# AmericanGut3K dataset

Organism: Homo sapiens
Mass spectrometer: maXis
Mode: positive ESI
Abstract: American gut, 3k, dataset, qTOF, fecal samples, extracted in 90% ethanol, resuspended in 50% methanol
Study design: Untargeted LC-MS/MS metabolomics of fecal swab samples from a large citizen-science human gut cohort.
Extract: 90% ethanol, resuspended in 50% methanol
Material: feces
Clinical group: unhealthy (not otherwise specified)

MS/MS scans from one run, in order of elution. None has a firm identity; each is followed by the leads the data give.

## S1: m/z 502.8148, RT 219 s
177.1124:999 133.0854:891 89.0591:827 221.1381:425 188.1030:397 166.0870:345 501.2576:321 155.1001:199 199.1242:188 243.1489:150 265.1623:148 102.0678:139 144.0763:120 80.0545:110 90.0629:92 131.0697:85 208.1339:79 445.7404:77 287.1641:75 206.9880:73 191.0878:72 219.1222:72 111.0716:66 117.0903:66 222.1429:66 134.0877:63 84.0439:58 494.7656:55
Fragments with one fitting formula: 89.0591 C4H9O2+, 84.0439 C4H6NO+. Often a marker: 89.0591 (polyethylene glycol unit); isomers are possible. Formula: undetermined. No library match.

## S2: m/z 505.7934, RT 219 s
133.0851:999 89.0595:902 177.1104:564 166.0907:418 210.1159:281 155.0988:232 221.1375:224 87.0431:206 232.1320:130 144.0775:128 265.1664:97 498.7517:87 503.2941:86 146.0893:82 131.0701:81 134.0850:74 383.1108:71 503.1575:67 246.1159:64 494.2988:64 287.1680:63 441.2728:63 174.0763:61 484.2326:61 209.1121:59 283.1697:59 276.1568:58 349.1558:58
Fragments with one fitting formula: 89.0595 C4H9O2+, 87.0431 C4H7O2+. Often a marker: 89.0595 (polyethylene glycol unit); isomers are possible. Formula: undetermined. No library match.

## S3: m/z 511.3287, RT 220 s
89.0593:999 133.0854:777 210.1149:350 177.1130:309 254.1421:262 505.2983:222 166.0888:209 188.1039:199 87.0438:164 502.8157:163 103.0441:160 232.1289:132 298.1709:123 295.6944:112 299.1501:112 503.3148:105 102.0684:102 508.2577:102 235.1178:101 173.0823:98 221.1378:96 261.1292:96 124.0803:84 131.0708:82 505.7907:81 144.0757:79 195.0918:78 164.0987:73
Tentative composition C28H47O8+. A better scan would help confirm this. Estimated probability 0.79.

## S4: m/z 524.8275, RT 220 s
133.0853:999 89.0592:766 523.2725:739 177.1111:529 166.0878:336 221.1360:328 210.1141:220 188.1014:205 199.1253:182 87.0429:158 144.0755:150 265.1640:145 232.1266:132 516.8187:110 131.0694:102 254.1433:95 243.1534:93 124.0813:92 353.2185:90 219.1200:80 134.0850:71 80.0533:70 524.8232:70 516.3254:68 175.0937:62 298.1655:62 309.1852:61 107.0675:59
Fragments with one fitting formula: 144.0755 C5H10N3O2+, 89.0592 C4H9O2+, 87.0429 C4H7O2+. Often a marker: 89.0592 (polyethylene glycol unit); isomers are possible. Formula: undetermined. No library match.

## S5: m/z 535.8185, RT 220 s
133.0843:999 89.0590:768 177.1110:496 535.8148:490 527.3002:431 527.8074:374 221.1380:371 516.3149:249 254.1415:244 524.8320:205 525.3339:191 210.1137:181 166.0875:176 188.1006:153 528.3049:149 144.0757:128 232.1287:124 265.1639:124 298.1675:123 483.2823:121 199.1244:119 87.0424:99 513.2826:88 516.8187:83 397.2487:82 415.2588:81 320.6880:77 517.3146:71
Fragments with one fitting formula: 144.0757 C5H10N3O2+, 89.0590 C4H9O2+. Often a marker: 89.0590 (polyethylene glycol unit); isomers are possible. Formula: undetermined. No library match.

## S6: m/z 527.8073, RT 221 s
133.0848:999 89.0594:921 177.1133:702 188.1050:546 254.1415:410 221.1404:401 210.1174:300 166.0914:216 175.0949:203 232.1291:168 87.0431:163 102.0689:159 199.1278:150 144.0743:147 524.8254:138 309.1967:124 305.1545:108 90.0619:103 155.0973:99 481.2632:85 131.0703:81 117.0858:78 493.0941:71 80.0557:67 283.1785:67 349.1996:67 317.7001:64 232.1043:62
Fragments with one fitting formula: 131.0703 C6H11O3+, 89.0594 C4H9O2+, 87.0431 C4H7O2+. Often a marker: 89.0594 (polyethylene glycol unit); isomers are possible. Formula: undetermined. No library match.

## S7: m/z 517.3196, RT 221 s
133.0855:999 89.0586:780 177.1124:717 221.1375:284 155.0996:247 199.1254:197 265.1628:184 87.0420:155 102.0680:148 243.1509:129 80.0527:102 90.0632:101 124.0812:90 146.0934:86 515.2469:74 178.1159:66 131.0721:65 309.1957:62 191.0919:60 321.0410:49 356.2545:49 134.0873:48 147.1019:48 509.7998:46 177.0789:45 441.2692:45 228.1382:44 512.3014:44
Tentative composition C23H49O12+. Estimated probability 0.54.
Ranked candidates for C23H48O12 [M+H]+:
COCCOCCOCCOCCOCCOCCOCCOCCOCCOCCOCCO: 0.42
other: 0.58

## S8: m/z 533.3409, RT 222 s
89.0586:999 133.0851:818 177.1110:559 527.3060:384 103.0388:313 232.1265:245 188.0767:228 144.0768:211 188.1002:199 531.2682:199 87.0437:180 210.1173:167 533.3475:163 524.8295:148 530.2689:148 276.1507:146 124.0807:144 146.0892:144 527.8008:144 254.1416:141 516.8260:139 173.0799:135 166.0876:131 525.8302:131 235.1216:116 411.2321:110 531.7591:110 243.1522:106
Fragments with one fitting formula: 103.0388 C4H7O3+, 89.0586 C4H9O2+, 87.0437 C4H7O2+. Often a marker: 89.0586 (polyethylene glycol unit); isomers are possible. Formula: undetermined. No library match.
